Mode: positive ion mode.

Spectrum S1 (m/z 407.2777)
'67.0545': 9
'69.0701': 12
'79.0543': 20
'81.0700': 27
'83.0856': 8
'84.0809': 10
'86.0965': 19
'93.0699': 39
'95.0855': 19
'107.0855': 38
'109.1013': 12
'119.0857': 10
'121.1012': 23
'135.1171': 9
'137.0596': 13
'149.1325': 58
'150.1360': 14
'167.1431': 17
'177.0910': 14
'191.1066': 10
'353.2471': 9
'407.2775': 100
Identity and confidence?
Neutral losses: 3 H2O to 353.2471. Low-mass fragments fit 167.1431 C11H19O+, 149.1325 C11H17+, 135.1171 C10H15+, 121.1012 C9H13+, 119.0857 C9H11+, 109.1013 C8H13+, 107.0855 C8H11+, 95.0855 C7H11+, 93.0699 C7H9+, 86.0965 C5H12N+, 84.0809 C5H10N+, 83.0856 C6H11+, 81.0700 C6H9+, 79.0543 C6H7+, 69.0701 C5H9+, 67.0545 C5H7+. Commonly read as 86.0965 (leucine or isoleucine immonium), 84.0809 (lysine or pipecolate immonium), though other structures fit. tR 5.6 min.

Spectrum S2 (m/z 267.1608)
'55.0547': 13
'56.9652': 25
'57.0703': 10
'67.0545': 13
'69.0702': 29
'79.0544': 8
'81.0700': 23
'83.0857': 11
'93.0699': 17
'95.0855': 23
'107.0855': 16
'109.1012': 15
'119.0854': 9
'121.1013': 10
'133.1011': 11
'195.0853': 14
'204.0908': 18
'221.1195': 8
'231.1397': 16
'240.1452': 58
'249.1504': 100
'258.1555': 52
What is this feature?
Neutral losses: H2O to 249.1504, 2 H2O to 231.1397. Low-mass fragments fit 133.1011 C10H13+, 121.1013 C9H13+, 119.0854 C9H11+, 109.1012 C8H13+, 107.0855 C8H11+, 95.0855 C7H11+, 93.0699 C7H9+, 83.0857 C6H11+, 81.0700 C6H9+, 79.0544 C6H7+, 69.0702 C5H9+, 67.0545 C5H7+, 57.0703 C4H9+, 55.0547 C4H7+. tR 5.7 min.

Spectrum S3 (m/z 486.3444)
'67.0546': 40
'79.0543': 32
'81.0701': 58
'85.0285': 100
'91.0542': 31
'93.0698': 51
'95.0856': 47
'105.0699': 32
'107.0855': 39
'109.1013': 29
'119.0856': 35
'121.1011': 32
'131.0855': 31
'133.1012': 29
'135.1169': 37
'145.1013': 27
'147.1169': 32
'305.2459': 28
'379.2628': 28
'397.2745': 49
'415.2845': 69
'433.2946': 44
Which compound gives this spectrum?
Tentative composition C26H48NO7+. tR 5.7 min.
Annotated peaks: 433.2946: C26H41O5+ (loss of 2 H2O + NH3); 415.2845: C26H39O4+ (loss of H9NO3); 397.2745: C26H37O3+ (loss of H11NO4); 305.2459: C20H33O2+ (loss of C6H15NO5); 147.1169: C11H15+; 145.1013: C11H13+; 135.1169: C10H15+; 133.1012: C10H13+; 131.0855: C10H11+; 121.1011: C9H13+; 119.0856: C9H11+; 109.1013: C8H13+; 107.0855: C8H11+; 105.0699: C8H9+; 95.0856: C7H11+; 93.0698: C7H9+; 91.0542: C7H7+; 85.0285: C4H5O2+; 81.0701: C6H9+; 79.0543: C6H7+; 67.0546: C5H7+

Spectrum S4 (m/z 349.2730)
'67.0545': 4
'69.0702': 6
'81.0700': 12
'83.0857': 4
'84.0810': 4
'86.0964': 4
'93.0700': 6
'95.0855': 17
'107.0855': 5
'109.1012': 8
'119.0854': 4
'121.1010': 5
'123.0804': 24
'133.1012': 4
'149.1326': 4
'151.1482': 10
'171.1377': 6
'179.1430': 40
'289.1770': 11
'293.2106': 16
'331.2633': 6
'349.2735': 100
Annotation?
Neutral losses: H2O to 331.2633, C4H8 to 293.2106. Low-mass fragments fit 151.1482 C11H19+, 149.1326 C11H17+, 133.1012 C10H13+, 121.1010 C9H13+, 119.0854 C9H11+, 109.1012 C8H13+, 107.0855 C8H11+, 95.0855 C7H11+, 93.0700 C7H9+, 86.0964 C5H12N+, 84.0810 C5H10N+, 83.0857 C6H11+, 81.0700 C6H9+, 69.0702 C5H9+, 67.0545 C5H7+. tR 5.7 min.

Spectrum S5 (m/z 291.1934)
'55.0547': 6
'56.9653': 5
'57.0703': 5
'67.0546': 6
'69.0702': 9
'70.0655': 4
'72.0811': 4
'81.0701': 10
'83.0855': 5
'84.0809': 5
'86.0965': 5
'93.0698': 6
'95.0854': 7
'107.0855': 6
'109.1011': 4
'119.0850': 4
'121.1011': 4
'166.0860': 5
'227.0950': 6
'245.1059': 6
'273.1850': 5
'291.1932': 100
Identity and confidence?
Low-mass fragments fit 121.1011 C9H13+, 119.0850 C9H11+, 109.1011 C8H13+, 107.0855 C8H11+, 95.0854 C7H11+, 93.0698 C7H9+, 86.0965 C5H12N+, 84.0809 C5H10N+, 83.0855 C6H11+, 81.0701 C6H9+, 72.0811 C4H10N+, 70.0655 C4H8N+, 69.0702 C5H9+, 67.0546 C5H7+, 57.0703 C4H9+, 55.0547 C4H7+. Commonly read as 86.0965 (leucine or isoleucine immonium), 84.0809 (lysine or pipecolate immonium), 70.0655 (proline immonium), though other structures fit. tR 5.7 min.

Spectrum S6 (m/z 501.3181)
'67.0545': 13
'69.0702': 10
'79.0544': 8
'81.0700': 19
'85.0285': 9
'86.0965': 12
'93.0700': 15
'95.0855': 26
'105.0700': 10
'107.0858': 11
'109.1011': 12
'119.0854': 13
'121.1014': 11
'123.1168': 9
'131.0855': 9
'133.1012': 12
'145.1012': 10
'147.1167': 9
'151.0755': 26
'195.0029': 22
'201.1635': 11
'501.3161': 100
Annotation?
Low-mass fragments fit 147.1167 C11H15+, 145.1012 C11H13+, 133.1012 C10H13+, 131.0855 C10H11+, 123.1168 C9H15+, 121.1014 C9H13+, 119.0854 C9H11+, 109.1011 C8H13+, 107.0858 C8H11+, 105.0700 C8H9+, 95.0855 C7H11+, 93.0700 C7H9+, 86.0965 C5H12N+, 85.0285 C4H5O2+, 81.0700 C6H9+, 79.0544 C6H7+, 69.0702 C5H9+, 67.0545 C5H7+. Commonly read as 86.0965 (leucine or isoleucine immonium), though other structures fit. tR 5.7 min.

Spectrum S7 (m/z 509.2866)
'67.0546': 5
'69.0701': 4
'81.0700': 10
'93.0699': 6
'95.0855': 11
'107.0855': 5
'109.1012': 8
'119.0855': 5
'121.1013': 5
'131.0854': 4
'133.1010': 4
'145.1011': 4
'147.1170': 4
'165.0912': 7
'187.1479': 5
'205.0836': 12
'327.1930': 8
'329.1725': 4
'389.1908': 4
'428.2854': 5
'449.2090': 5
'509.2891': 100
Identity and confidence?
Low-mass fragments fit 147.1170 C11H15+, 145.1011 C11H13+, 133.1010 C10H13+, 131.0854 C10H11+, 121.1013 C9H13+, 119.0855 C9H11+, 109.1012 C8H13+, 107.0855 C8H11+, 95.0855 C7H11+, 93.0699 C7H9+, 81.0700 C6H9+, 69.0701 C5H9+, 67.0546 C5H7+. tR 5.8 min.

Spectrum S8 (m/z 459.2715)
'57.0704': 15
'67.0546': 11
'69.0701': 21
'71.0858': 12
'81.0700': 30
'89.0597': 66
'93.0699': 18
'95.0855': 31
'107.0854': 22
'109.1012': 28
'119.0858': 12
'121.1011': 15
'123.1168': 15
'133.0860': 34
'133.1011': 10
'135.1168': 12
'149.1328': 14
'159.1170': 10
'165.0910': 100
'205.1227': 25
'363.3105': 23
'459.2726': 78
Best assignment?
Tentative composition C25H40NaO6+. Another ion of the same compound would help confirm this. tR 5.8 min.
Annotated peaks: 459.2726: C25H40NaO6+ (precursor); 205.1227: C13H17O2+; 165.0910: C10H13O2+; 159.1170: C12H15+; 149.1328: C11H17+; 135.1168: C10H15+; 133.1011: C10H13+; 123.1168: C9H15+; 121.1011: C9H13+; 119.0858: C9H11+; 109.1012: C8H13+; 107.0854: C8H11+; 95.0855: C7H11+; 93.0699: C7H9+; 81.0700: C6H9+; 71.0858: C5H11+; 69.0701: C5H9+; 67.0546: C5H7+; 57.0704: C4H9+

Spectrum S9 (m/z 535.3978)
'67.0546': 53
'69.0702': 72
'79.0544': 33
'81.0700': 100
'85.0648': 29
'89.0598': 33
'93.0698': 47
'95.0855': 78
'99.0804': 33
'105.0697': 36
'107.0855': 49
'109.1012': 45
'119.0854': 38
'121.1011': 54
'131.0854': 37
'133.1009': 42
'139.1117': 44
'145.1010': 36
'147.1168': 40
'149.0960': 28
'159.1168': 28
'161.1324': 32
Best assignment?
Low-mass fragments fit 161.1324 C12H17+, 159.1168 C12H15+, 149.0960 C10H13O+, 147.1168 C11H15+, 145.1010 C11H13+, 139.1117 C9H15O+, 133.1009 C10H13+, 131.0854 C10H11+, 121.1011 C9H13+, 119.0854 C9H11+, 109.1012 C8H13+, 107.0855 C8H11+, 105.0697 C8H9+, 99.0804 C6H11O+, 95.0855 C7H11+, 93.0698 C7H9+, 89.0598 C4H9O2+, 85.0648 C5H9O+, 81.0700 C6H9+, 79.0544 C6H7+, 69.0702 C5H9+, 67.0546 C5H7+. Commonly read as 89.0598 (polyethylene glycol unit), though other structures fit. tR 5.9 min.

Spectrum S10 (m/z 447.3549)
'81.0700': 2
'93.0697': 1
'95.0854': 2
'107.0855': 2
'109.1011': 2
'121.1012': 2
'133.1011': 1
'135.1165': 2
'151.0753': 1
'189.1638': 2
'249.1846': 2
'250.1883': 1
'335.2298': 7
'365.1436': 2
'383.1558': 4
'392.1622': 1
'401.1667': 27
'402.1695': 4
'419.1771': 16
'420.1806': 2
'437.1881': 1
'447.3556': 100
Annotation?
Low-mass fragments fit 135.1165 C10H15+, 133.1011 C10H13+, 121.1012 C9H13+, 109.1011 C8H13+, 107.0855 C8H11+, 95.0854 C7H11+, 81.0700 C6H9+. tR 6.0 min.

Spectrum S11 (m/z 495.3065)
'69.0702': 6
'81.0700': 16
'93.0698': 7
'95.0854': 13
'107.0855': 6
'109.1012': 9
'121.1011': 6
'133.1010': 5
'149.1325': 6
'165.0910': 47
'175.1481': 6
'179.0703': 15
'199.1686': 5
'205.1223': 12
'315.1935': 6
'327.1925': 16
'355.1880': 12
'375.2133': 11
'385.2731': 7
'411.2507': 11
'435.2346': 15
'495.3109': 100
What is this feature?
Low-mass fragments fit 149.1325 C11H17+, 133.1010 C10H13+, 121.1011 C9H13+, 109.1012 C8H13+, 107.0855 C8H11+, 95.0854 C7H11+, 93.0698 C7H9+, 81.0700 C6H9+, 69.0702 C5H9+. Ranked ion formulas (unconfirmed): C26H43N2O7+ (score 0.45, explains 90%). tR 6.0 min.

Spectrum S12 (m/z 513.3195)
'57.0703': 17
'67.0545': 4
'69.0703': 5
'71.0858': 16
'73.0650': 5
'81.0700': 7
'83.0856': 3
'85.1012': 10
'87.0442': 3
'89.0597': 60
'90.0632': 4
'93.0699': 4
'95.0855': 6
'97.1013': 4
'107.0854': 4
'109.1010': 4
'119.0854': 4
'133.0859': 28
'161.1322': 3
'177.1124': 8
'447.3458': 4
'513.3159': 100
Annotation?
Tentative composition C29H46NaO6+. Another ion of the same compound would help confirm this. tR 6.0 min.
Annotated peaks: 513.3159: C29H46NaO6+ (precursor); 161.1322: C12H17+; 119.0854: C9H11+; 109.1010: C8H13+; 107.0854: C8H11+; 97.1013: C7H13+; 95.0855: C7H11+; 93.0699: C7H9+; 87.0442: C4H7O2+; 85.1012: C6H13+; 83.0856: C6H11+; 81.0700: C6H9+; 73.0650: C4H9O+; 71.0858: C5H11+; 69.0703: C5H9+; 67.0545: C5H7+; 57.0703: C4H9+

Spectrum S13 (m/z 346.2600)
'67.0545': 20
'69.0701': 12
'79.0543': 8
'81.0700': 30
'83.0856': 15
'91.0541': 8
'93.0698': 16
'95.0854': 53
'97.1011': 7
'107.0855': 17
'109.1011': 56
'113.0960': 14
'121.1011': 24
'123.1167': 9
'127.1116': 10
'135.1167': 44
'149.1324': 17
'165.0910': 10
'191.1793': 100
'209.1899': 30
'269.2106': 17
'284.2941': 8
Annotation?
Ion C18H36NO5+, likely [M+NH4]+ of C18H32O5; structure open. tR 6.0 min.
Annotated peaks: 269.2106: C16H29O3+ (loss of C2H7NO2); 209.1899: C14H25O+ (loss of C4H11NO4); 165.0910: C10H13O2+ (loss of C8H23NO3); 149.1324: C11H17+ (loss of C7H19NO5); 135.1167: C10H15+; 127.1116: C8H15O+; 123.1167: C9H15+; 121.1011: C9H13+; 113.0960: C7H13O+; 109.1011: C8H13+; 107.0855: C8H11+; 97.1011: C7H13+; 95.0854: C7H11+; 93.0698: C7H9+; 91.0541: C7H7+; 83.0856: C6H11+; 81.0700: C6H9+; 79.0543: C6H7+; 69.0701: C5H9+; 67.0545: C5H7+

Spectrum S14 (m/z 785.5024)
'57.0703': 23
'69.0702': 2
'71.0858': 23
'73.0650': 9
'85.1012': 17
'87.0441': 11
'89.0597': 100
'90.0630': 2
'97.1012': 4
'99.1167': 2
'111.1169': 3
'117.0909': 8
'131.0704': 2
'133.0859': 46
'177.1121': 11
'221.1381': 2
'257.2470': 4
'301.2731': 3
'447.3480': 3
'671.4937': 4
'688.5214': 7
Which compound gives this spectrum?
Low-mass fragments fit 133.0859 C6H13O3+, 89.0597 C4H9O2+, 87.0441 C4H7O2+, 85.1012 C6H13+, 73.0650 C4H9O+, 71.0858 C5H11+, 57.0703 C4H9+. Commonly read as 133.0859 (polyethylene glycol unit), 89.0597 (polyethylene glycol unit), though other structures fit. tR 6.1 min.

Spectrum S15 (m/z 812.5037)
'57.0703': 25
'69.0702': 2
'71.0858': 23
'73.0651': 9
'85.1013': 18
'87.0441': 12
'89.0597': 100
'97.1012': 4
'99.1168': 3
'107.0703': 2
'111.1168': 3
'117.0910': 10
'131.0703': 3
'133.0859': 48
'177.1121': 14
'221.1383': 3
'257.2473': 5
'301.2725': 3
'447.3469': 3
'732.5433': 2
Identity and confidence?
Tentatively CCCCCCCCCCCCOCCOCCOCCOCCOCCOCCOCCOCCOCCOCCOCCOCCOS(=O)(=O)O or a related isomer (C36H74O16S, [M+NH4]+). tR 6.1 min.
Annotated peaks: 257.2473: C16H33O2+; 177.1121: C8H17O4+; 133.0859: C6H13O3+; 117.0910: C6H13O2+; 89.0597: C4H9O2+; 87.0441: C4H7O2+; 85.1013: C6H13+; 73.0651: C4H9O+; 71.0858: C5H11+; 57.0703: C4H9+
Ranked candidates for C36H74O16S [M+NH4]+: 0.53 CCCCCCCCCCCCOCCOCCOCCOCCOCCOCCOCCOCCOCCOCCOCCOCCOS(=O)(=O)O; 0.47 none of these

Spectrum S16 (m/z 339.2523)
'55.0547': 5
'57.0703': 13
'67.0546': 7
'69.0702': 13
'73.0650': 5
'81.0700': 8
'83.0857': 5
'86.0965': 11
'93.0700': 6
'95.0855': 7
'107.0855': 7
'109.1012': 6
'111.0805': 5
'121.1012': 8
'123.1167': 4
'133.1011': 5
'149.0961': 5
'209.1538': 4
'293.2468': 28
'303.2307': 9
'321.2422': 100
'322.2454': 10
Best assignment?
Neutral losses: H2O to 321.2422, CH2O2 to 293.2468. Low-mass fragments fit 121.1012 C9H13+, 109.1012 C8H13+, 107.0855 C8H11+, 95.0855 C7H11+, 93.0700 C7H9+, 86.0965 C5H12N+, 83.0857 C6H11+, 81.0700 C6H9+, 73.0650 C4H9O+, 69.0702 C5H9+, 67.0546 C5H7+, 57.0703 C4H9+. tR 6.4 min.

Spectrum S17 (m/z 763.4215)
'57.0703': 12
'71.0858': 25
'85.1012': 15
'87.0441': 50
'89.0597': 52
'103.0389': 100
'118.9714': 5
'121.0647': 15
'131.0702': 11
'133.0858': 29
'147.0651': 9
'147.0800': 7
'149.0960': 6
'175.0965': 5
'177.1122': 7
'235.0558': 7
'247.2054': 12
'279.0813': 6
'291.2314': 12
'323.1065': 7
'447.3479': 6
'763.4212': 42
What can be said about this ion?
Low-mass fragments fit 149.0960 C10H13O+, 103.0389 C4H7O3+, 89.0597 C4H9O2+, 87.0441 C4H7O2+, 85.1012 C6H13+, 71.0858 C5H11+, 57.0703 C4H9+. Commonly read as 89.0597 (polyethylene glycol unit), though other structures fit. tR 6.7 min.

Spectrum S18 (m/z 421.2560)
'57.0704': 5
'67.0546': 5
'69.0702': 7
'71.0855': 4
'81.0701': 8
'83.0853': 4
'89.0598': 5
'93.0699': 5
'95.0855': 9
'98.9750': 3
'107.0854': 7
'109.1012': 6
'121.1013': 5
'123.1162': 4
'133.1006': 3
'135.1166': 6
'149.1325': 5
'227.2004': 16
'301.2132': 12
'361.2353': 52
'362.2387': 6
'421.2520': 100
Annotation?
Neutral losses: C2H4O2 to 361.2353. Low-mass fragments fit 149.1325 C11H17+, 135.1166 C10H15+, 133.1006 C10H13+, 123.1162 C9H15+, 121.1013 C9H13+, 109.1012 C8H13+, 107.0854 C8H11+, 95.0855 C7H11+, 93.0699 C7H9+, 89.0598 C4H9O2+, 83.0853 C6H11+, 81.0701 C6H9+, 71.0855 C5H11+, 69.0702 C5H9+, 67.0546 C5H7+, 57.0704 C4H9+. Ranked ion formulas (unconfirmed): C22H38NaO6+ (score 0.17, explains 92%). tR 7.1 min.

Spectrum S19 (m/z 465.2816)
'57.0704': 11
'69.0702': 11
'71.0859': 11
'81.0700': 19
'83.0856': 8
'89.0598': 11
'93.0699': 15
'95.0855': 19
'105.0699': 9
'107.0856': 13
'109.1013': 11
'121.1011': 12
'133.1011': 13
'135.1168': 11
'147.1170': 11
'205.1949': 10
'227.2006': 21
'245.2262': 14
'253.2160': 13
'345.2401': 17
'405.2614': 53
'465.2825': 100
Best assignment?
Neutral losses: C2H4O2 to 405.2614. Low-mass fragments fit 147.1170 C11H15+, 135.1168 C10H15+, 133.1011 C10H13+, 121.1011 C9H13+, 109.1013 C8H13+, 107.0856 C8H11+, 105.0699 C8H9+, 95.0855 C7H11+, 93.0699 C7H9+, 89.0598 C4H9O2+, 83.0856 C6H11+, 81.0700 C6H9+, 71.0859 C5H11+, 69.0702 C5H9+, 57.0704 C4H9+. Commonly read as 89.0598 (polyethylene glycol unit), though other structures fit. Ranked ion formulas (unconfirmed): C24H42NaO7+ (score 0.20, explains 100%). tR 7.1 min.

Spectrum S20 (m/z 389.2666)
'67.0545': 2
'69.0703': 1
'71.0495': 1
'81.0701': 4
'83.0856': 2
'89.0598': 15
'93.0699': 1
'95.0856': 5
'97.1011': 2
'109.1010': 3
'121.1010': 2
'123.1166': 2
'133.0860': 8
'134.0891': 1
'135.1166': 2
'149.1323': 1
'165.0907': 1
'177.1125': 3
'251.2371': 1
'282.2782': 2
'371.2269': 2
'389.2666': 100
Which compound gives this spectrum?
Low-mass fragments fit 135.1166 C10H15+, 133.0860 C6H13O3+, 123.1166 C9H15+, 121.1010 C9H13+, 109.1010 C8H13+, 97.1011 C7H13+, 95.0856 C7H11+, 93.0699 C7H9+, 89.0598 C4H9O2+, 83.0856 C6H11+, 81.0701 C6H9+, 71.0495 C4H7O+, 69.0703 C5H9+, 67.0545 C5H7+. Commonly read as 133.0860 (polyethylene glycol unit), 89.0598 (polyethylene glycol unit), though other structures fit. tR 7.1 min.

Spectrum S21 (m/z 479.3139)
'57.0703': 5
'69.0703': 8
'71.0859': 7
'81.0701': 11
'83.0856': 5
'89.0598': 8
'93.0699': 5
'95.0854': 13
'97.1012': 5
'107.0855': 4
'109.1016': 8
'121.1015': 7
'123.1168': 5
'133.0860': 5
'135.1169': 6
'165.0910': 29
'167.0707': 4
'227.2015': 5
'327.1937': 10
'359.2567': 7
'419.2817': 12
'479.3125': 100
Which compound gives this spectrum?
Low-mass fragments fit 135.1169 C10H15+, 133.0860 C6H13O3+, 123.1168 C9H15+, 121.1015 C9H13+, 109.1016 C8H13+, 107.0855 C8H11+, 97.1012 C7H13+, 95.0854 C7H11+, 93.0699 C7H9+, 89.0598 C4H9O2+, 83.0856 C6H11+, 81.0701 C6H9+, 71.0859 C5H11+, 69.0703 C5H9+, 57.0703 C4H9+. Commonly read as 133.0860 (polyethylene glycol unit), 89.0598 (polyethylene glycol unit), though other structures fit. Ranked ion formulas (unconfirmed): C23H47N2O6S+ (score 0.12, explains 95%). tR 7.2 min.

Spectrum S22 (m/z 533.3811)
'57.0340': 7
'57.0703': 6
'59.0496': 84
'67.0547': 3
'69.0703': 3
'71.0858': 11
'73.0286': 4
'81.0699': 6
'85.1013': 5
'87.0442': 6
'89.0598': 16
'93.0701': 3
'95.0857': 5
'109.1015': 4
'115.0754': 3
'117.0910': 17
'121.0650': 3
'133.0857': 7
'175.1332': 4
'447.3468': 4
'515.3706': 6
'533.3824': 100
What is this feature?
Ranked ion formulas (unconfirmed): C32H53O6+ (score 0.73, explains 100%); C30H54NaO6+ (score 0.13, explains 100%); C27H53N2O8+ (score 0.11, explains 96%). If right, neutral C32H52O6, [M+H]+. If C32H53O6+: fragment formulas: 515.3706 C32H51O5+, 447.3468 C28H47O4+, 175.1332 C9H19O3+, 121.0650 C8H9O+, 117.0910 C6H13O2+, 109.1015 C8H13+, 95.0857 C7H11+, 87.0442 C4H7O2+, 85.1013 C6H13+, 81.0699 C6H9+, 73.0286 C3H5O2+, 71.0858 C5H11+, 59.0496 C3H7O+, 57.0703 C4H9+, 57.0340 C3H5O+. tR 7.3 min.

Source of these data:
Organism or sample type: Homo sapiens
Acquired on: Q Exactive
Study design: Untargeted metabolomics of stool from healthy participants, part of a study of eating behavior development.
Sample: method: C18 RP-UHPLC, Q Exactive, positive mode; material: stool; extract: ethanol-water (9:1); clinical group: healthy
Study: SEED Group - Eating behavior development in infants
Tags: Metabolomics
